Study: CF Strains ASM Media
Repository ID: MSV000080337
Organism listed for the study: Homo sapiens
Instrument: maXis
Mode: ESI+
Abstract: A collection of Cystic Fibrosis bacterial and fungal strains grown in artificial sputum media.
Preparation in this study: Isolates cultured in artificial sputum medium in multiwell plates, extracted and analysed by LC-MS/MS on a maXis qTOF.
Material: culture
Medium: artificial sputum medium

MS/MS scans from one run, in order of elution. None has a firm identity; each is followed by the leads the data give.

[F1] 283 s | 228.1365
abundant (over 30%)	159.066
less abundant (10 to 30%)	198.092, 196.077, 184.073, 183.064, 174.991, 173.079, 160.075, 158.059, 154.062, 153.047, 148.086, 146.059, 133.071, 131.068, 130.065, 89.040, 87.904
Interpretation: Ion formula C15H18NO+; adduct and structure open. A better scan would help confirm this. Much of the strong signal is not assigned to this ion.

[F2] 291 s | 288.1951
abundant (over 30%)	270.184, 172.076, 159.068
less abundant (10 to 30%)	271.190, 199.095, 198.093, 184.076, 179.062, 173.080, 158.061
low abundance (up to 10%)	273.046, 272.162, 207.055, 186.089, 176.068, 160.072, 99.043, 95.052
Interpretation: Tentative composition C18H26NO2+. Likely class: Quinolines and derivatives.

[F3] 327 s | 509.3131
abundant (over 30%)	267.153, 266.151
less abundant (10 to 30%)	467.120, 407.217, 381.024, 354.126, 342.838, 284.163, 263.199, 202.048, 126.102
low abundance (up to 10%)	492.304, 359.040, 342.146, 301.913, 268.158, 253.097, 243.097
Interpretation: Tentative composition C32H42N2NaO2+. Another ion of the same compound would help confirm this.

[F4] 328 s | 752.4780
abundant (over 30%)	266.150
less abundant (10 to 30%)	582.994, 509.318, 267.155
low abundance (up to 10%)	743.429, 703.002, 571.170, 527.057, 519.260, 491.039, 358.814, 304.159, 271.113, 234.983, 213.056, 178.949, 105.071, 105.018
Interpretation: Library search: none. No confident formula. Fragments with one fitting formula: 105.071 C8H9+, 105.018 C3H5O4+.

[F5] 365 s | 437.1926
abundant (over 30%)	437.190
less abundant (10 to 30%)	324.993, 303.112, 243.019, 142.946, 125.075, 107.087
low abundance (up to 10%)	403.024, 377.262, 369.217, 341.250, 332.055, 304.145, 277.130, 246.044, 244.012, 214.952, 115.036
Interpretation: Tentative composition C24H30NaO6+. A better scan would help confirm this.

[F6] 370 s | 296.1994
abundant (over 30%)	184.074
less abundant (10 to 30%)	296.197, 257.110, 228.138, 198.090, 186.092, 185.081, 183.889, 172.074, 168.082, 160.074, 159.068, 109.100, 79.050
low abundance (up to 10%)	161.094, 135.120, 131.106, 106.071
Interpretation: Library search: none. No confident formula. Losses from the precursor: C5H8 to 228.138.

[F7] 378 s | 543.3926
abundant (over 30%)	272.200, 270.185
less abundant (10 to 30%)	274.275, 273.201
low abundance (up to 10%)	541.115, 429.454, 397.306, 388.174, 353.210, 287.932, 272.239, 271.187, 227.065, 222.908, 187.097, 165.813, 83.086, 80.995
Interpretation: Tentative composition C36H51N2O2+. A better scan would help confirm this.

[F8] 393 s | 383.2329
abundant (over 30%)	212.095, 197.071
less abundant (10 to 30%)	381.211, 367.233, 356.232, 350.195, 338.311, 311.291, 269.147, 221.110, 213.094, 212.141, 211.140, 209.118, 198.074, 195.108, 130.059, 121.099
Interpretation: Tentative composition C23H31N2O3+.

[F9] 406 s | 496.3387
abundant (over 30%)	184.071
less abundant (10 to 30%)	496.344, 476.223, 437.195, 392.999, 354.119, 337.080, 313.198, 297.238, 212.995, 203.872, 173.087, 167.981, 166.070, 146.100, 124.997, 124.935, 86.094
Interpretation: Ion formula C24H51NO7P+; adduct and structure open. Much of the strong signal is not assigned to this ion.

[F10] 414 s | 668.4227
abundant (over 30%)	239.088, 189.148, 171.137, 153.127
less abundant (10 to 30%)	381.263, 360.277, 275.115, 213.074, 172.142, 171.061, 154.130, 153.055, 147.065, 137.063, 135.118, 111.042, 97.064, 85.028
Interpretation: C32H62NO13+; most likely C32H58O13 as [M+NH4]+. No structure assigned.
Structure candidates for C32H58O13 [M+NH4]+, most likely first: CCCCCCCC(CC(=O)O)OC(=O)CC(CCCCCCC)OC1OC(C)C(O)C(OC2OC(C)C(O)C(O)C2O)C1O: 0.29; Rha-Rha-C10-C10, CCCCCCCC(CC(=O)O)OC(=O)CC(CCCCCCC)OC1OC(C)C(O)C(O)C1OC1OC(C)C(O)C(O)C1O: 0.28; other: 0.43

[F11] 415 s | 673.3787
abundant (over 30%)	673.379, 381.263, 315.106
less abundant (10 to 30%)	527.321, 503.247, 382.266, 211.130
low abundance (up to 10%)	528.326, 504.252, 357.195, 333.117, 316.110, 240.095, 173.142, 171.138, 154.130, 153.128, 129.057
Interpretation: [M+Na]+ of C32H58O13; a weak lead is Rha-Rha-C10-C10, CCCCCCCC(CC(=O)O)OC(=O)CC(CCCCCCC)OC1OC(C)C(O)C(O)C1OC1OC(C)C(O)C(O)C1O or something close to it.
Structure candidates for C32H58O13 [M+Na]+, most likely first: Rha-Rha-C10-C10, CCCCCCCC(CC(=O)O)OC(=O)CC(CCCCCCC)OC1OC(C)C(O)C(O)C1OC1OC(C)C(O)C(O)C1O: 0.64; CCCCCCCC(CC(=O)O)OC(=O)CC(CCCCCCC)OC1OC(C)C(O)C(OC2OC(C)C(O)C(O)C2O)C1O: 0.06; CCCCCCCC(CC(=O)O)OC(=O)CC(CCCCCCC)OC1(OC2OC(C)C(O)C(O)C2O)COC(C)C(O)C1O: 0.05; CCCCCC(C)C(CC(=O)O)OC(=O)CC(OC1OC(C)C(O)C(O)C1OC1OC(C)C(O)C(O)C1O)C(C)CCCCC: 0.04; other: 0.21

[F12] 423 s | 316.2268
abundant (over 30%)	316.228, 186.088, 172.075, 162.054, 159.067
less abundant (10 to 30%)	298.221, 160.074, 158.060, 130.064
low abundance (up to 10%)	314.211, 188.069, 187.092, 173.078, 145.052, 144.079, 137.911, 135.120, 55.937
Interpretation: Ion formula C20H30NO2+; adduct and structure open. A better scan would help confirm this.

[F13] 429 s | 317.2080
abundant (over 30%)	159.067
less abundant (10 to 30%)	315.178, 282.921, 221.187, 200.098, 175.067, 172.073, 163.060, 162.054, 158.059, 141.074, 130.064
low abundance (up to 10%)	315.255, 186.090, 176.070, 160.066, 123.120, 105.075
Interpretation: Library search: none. Ranked ion formulas (unconfirmed): C15H29N2O5+ 0.09.

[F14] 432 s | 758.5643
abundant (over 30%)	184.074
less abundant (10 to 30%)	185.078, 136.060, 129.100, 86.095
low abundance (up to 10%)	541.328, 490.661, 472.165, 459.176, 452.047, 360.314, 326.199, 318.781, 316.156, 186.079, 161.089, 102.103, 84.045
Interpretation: A weak lead: PC 34:2, C42H80NO8P, [M+H]+.

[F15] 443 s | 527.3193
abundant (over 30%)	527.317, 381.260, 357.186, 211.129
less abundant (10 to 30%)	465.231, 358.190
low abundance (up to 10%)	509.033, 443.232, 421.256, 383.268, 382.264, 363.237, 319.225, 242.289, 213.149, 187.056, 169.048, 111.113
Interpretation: [M+Na]+ of C26H48O9; probably Rha-C10-C10, CCCCCCCC(CC(=O)O)OC(=O)CC(CCCCCCC)OC1OC(C)C(O)C(O)C1O or a near isomer.
Structure candidates for C26H48O9 [M+Na]+, most likely first: Rha-C10-C10, CCCCCCCC(CC(=O)O)OC(=O)CC(CCCCCCC)OC1OC(C)C(O)C(O)C1O: 0.43; CC1OC(OCCCCCCCCCC(=O)OCCCCCCCCCC(=O)O)C(O)C(O)C1O: 0.08; CCCCCCCCC(OC(=O)CC(CCCCCCC)OC1OC(C)C(O)C(O)C1O)C(=O)O: 0.05; CCCCCCCCC(OC1OC(C)C(O)C(O)C1O)C(=O)C(C(=O)O)C(O)CCCCCCC: 0.03; other: 0.41

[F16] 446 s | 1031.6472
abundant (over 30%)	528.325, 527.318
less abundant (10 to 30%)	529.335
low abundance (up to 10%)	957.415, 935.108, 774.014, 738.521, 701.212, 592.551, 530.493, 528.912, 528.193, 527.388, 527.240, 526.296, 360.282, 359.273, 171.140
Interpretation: Tentative composition C52H96NaO18+. Much of the strong signal is not assigned to this ion.

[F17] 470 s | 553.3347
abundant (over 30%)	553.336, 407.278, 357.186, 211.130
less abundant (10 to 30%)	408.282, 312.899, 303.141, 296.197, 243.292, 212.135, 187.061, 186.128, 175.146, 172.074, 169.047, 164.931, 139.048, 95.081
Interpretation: C28H50NaO9+; most likely C28H50O9 as [M+Na]+. No structure assigned. Likely class: Fatty Acyls. A better scan would help confirm this.
Structure candidates for C28H50O9 [M+Na]+, most likely first: CCCCCCC=CCC(CC(=O)OC(CCCCCCC)CC(=O)O)OC1OC(C)C(O)C(O)C1O: 0.11; CCCCCCCC=CC(CC(=O)O)OC(=O)CC(CCCCCCC)OC1OC(C)C(O)C(O)C1O (in silico): 0.10; other: 0.79

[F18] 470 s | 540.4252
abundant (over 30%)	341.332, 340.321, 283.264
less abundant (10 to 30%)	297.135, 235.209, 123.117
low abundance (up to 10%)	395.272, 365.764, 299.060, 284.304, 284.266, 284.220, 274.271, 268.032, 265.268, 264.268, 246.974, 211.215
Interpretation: Tentative composition C31H58NO6+.

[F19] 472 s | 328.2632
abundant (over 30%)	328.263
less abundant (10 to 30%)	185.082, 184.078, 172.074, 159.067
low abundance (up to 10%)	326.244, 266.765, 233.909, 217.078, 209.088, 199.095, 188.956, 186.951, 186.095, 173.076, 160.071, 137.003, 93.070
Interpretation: Ion formula C22H34NO+; adduct and structure open. A better scan would help confirm this.

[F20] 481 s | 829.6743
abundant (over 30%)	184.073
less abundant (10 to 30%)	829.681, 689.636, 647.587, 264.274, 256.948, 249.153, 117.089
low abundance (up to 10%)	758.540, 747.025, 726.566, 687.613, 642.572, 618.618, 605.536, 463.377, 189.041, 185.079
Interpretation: Tentative composition C47H94N2O7P+. A better scan would help confirm this.

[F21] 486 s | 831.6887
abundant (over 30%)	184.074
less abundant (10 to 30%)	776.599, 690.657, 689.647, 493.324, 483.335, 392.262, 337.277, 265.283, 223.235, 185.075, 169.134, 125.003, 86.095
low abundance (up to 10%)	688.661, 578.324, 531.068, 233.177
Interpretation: Tentative composition C47H96N2O7P+.

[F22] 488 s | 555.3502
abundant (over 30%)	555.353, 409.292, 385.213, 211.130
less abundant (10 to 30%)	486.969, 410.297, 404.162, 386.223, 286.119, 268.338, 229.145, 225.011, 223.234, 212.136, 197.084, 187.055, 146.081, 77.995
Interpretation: Ion formula C28H52NaO9+; adduct and structure open. A better scan would help confirm this.

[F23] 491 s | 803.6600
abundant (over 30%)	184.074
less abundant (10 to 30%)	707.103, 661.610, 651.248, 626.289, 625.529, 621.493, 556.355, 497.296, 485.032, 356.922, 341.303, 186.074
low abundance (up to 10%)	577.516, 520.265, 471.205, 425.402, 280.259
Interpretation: Tentative composition C45H92N2O7P+. A better scan would help confirm this.

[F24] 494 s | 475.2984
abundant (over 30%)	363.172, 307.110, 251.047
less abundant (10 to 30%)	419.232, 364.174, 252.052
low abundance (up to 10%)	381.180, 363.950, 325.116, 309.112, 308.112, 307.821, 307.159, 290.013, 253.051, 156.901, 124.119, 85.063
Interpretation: C28H44O4P+; most likely C28H43O4P as [M+H]+. No structure assigned. A better scan would help confirm this.
Structure candidates for C28H43O4P [M+H]+, most likely first: CC(C)(C)CC(C)(C)c1ccc(OP(=O)(O)Oc2ccc(C(C)(C)CC(C)(C)C)cc2)cc1: 0.24; bis(4-tert-butylphenyl) 2-ethylhexyl phosphate, CCCCC(CC)COP(=O)(Oc1ccc(C(C)(C)C)cc1)Oc1ccc(C(C)(C)C)cc1: 0.22; 2-hexyldecyl diphenyl phosphate, CCCCCCCCC(CCCCCC)COP(=O)(Oc1ccccc1)Oc1ccccc1: 0.03; other: 0.51

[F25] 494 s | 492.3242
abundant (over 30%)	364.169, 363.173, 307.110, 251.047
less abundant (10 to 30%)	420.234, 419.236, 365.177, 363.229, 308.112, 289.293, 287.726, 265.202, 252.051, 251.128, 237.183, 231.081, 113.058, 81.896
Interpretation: Tentative composition C28H47NO4P+. Likely class: Organic phosphoric acids and derivatives.
